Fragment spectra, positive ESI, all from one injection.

{"id": 1, "precursorMz": 672.5416, "mz_array": [213.075, 193.050, 211.057, 575.496, 577.525, 95.083, 195.063, 231.085, 133.097, 574.491], "intensity_array": [100, 38, 32, 30, 19, 17, 15, 13, 11, 9], "annotation": ["C10H13O5+", "C10H9O4+", "", "", "", "", "", "C10H15O6+", "", ""]}
-> Best ion formula, uncertain: C38H74NO8+. This scan alone may not settle the call. (p = 0.70). It comes off at 9.4 min.

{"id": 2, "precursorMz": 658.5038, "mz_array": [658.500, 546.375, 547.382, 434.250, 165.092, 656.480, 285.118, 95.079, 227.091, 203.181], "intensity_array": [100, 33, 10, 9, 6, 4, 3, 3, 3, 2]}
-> No formula scored well. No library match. It comes off at 9.5 min.

{"id": 3, "precursorMz": 903.5639, "mz_array": [903.563, 885.553, 593.273, 886.552, 533.253, 592.263, 594.276, 609.269, 607.250, 534.257], "intensity_array": [100, 47, 44, 29, 21, 18, 18, 12, 12, 10], "annotation": ["precursor", "C55H73N4O6+ (H2O lost)", "C35H37N4O5+", "", "", "", "", "C35H37N4O6+", "", "C30H36N3O6+"]}
-> C55H75N4O7+; most likely C55H74N4O7 as [M+H]+. No structure assigned. (p = 0.80). It comes off at 9.5 min.

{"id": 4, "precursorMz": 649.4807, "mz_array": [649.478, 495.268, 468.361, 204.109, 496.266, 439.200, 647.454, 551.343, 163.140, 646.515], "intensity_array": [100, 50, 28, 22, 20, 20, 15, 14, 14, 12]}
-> No formula scored well. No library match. It comes off at 9.6 min.

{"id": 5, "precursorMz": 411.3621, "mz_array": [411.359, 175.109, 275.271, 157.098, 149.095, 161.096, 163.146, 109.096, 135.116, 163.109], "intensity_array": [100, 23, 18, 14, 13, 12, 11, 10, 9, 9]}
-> Best ion formula, uncertain: C29H47O+. It comes off at 9.6 min.

{"id": 6, "precursorMz": 919.5580, "mz_array": [919.559, 593.279, 575.265, 917.544, 747.374, 748.376, 520.242, 594.276, 576.269, 607.248], "intensity_array": [100, 83, 67, 54, 40, 35, 35, 34, 33, 27], "annotation": ["precursor", "C37H39NO6+•", "", "", "C44H51N4O7+", "", "C29H34N3O6+", "", "", ""]}
-> Best ion formula, uncertain: C55H75N4O8+. This scan alone may not settle the call. (p = 0.82). It comes off at 9.7 min.

{"id": 7, "precursorMz": 901.5505, "mz_array": [593.275, 901.544, 564.223, 592.264, 591.257, 594.273, 533.261, 520.247, 563.225, 619.290], "intensity_array": [100, 57, 45, 43, 41, 38, 38, 31, 27, 24], "annotation": ["C35H37N4O5+", "precursor", "C34H32N2O6+•", "", "C35H35N4O5+", "", "", "C34H34NO4+", "", "C37H39N4O5+"]}
-> Best ion formula, uncertain: C55H73N4O7+. This scan alone may not settle the call. (p = 0.82). It comes off at 9.7 min.

{"id": 8, "precursorMz": 901.5489, "mz_array": [593.272, 520.243, 901.551, 533.251, 592.265, 594.281, 591.254, 548.278, 521.251, 885.556], "intensity_array": [100, 54, 53, 41, 39, 30, 24, 23, 17, 17], "annotation": ["C35H37N4O5+", "C29H34N3O6+", "precursor", "C32H37O7+", "C35H36N4O5+•", "C35H38N4O5+•", "", "", "C31H37O7+", ""]}
-> Best ion formula, uncertain: C55H73N4O7+. This scan alone may not settle the call. (p = 0.82). It comes off at 9.7 min.

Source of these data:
Organism: Atta texana
Instrument: maXis
Study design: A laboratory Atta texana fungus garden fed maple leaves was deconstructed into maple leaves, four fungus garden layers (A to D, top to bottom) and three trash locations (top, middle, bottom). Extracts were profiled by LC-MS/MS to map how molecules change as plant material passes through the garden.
Extract: dichloromethane-methanol (2:1)
Setting: fungus garden layer A
Method: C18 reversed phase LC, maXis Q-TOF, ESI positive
Material: fungus garden
Title: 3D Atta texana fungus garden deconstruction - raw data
Tags: Atta texana, Fungus-growing Atta texana
MassIVE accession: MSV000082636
